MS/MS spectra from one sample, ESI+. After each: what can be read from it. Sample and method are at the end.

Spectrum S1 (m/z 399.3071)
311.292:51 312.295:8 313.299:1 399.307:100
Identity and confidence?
Tentatively 2-[2-[2-(2-tridecan-7-yloxyethoxy)ethoxy]ethoxy]ethanol, CCCCCCC(CCCCCC)OCCOCCOCCOCCO or a related isomer (C21H44O5, [M+Na]+). Likely class: Organooxygen compounds. This ion alone may not settle the call. Retention 9.1 min.
Fragment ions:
  m/z 311.292 C20H39O2+ (loss of CH5NaO3)
  m/z 399.307 C21H44NaO5+ (precursor)

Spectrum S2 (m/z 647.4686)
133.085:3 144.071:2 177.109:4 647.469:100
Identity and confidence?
Ion formula probably C33H68NaO10+. This scan alone may not settle the call. Retention 9.8 min.

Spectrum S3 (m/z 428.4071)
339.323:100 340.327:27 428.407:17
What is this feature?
C26H54NO3+; most likely C26H54NO3 as [M]+. No structure assigned. Retention 9.8 min.
Structure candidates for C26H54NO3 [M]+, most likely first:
  CCCCCCCCCCCCCCCCCCCC(=O)OCC[N+](C)(C)CCO (in silico) 17%
  not listed 83%
Fragment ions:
  m/z 339.323 C22H43O2+ (loss of C4H11NO)
  m/z 428.407 C26H54NO3+ (precursor)

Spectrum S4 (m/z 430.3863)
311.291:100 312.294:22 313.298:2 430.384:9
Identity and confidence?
Tentatively bis(2-hydroxyethyl)-methyl-(2-octadecanoyloxyethyl)azanium, CCCCCCCCCCCCCCCCCC(=O)OCC[N+](C)(CCO)CCO or a related isomer (C25H52NO4, [M]+). Retention 8.8 min.
Structure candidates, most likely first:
  bis(2-hydroxyethyl)-methyl-(2-octadecanoyloxyethyl)azanium, CCCCCCCCCCCCCCCCCC(=O)OCC[N+](C)(CCO)CCO as [M]+ 62%
  2-(2-prop-2-enoxyethoxy)ethyl octadecanoate, C=CCOCCOCCOC(=O)CCCCCCCCCCCCCCCCC as [M+NH4]+ 4%
  2-[2-[2-(methylamino)ethoxy]ethoxy]ethyl octadecanoate, CCCCCCCCCCCCCCCCCC(=O)OCCOCCOCCNC as [M+H]+ 3%
  not listed 31%
Fragment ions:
  m/z 311.291 C20H39O2+
  m/z 430.384 C25H52NO4+ (precursor)

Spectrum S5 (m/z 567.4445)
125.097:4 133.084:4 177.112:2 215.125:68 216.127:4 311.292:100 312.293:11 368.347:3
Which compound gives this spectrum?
C30H63O9+; most likely C30H62O9 as [M+H]+. No structure assigned. Likely class: Organooxygen compounds. This scan alone may not settle the call. Retention 9.5 min.
Structure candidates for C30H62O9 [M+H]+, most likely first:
  CCCCCCCCCCCCCCOCCOCCOCCOCCOCCOCCOCCOCCO 39%
  not listed 61%
Fragment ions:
  m/z 125.097 C8H13O+
  m/z 215.125 C11H19O4+
  m/z 311.292 C20H39O2+

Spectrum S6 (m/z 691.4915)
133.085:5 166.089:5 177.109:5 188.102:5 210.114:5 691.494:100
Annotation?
Ion formula probably C35H72NaO11+. This ion alone may not settle the call. Retention 9.8 min.

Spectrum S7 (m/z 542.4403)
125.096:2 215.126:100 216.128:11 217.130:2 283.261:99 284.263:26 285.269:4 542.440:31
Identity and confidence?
Ion formula probably C31H60NO6+. Retention 8.8 min.
Structure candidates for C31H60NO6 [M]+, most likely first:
  CCCCCCCCCCCCCCCC(=O)OCC[N+](C)(C)CCOC(=O)CCCCCCCC(=O)O (in silico) 15%
  not listed 85%
Fragment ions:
  m/z 215.126 C11H19O4+
  m/z 283.261 C18H35O2+
  m/z 542.440 C31H60NO6+ (precursor)

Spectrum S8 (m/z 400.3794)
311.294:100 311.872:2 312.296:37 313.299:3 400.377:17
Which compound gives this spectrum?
Tentatively 2-hydroxyethyl-dimethyl-(2-octadecanoyloxyethyl)azanium, CCCCCCCCCCCCCCCCCC(=O)OCC[N+](C)(C)CCO or a related isomer (C24H50NO3, [M]+). Retention 8.9 min.
Structure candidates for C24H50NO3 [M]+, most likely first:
  2-hydroxyethyl-dimethyl-(2-octadecanoyloxyethyl)azanium, CCCCCCCCCCCCCCCCCC(=O)OCC[N+](C)(C)CCO 59%
  not listed 41%
Fragment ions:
  m/z 311.294 C20H39O2+ (loss of C4H11NO)
  m/z 400.377 C24H50NO3+ (precursor)

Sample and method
Organism listed for the study: Homo sapiens
Instrument: maXis
Material: child mattress dust
Health: no asthma
Study: Mattress Dust
